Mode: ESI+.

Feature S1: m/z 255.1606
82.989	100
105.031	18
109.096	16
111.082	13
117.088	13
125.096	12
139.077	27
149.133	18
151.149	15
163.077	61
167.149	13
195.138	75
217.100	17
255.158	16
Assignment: Best ion formula, uncertain: C14H23O4+. Much of the strong signal is not assigned to this ion. Retention 3.8 min.

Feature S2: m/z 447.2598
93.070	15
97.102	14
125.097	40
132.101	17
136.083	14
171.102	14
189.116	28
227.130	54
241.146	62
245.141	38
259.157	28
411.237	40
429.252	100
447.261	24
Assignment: By mass alone: 125.097 C8H13O+, 97.102 C7H13+, 93.070 C7H9+. Retention 3.8 min.

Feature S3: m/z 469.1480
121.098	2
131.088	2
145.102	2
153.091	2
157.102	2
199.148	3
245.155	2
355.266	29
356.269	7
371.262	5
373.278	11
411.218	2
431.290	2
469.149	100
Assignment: Best ion formula, uncertain: C23H26NaO9+. Another ion of the same compound would help confirm this. Retention 3.9 min.

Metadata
Organism: Homo sapiens
Acquired on: maXis
Material: stool
Extract: ethanol extraction
Recent antibiotic use: <1 month
Study: CMI - UVA Fecal Metabolomics 10.11.2018
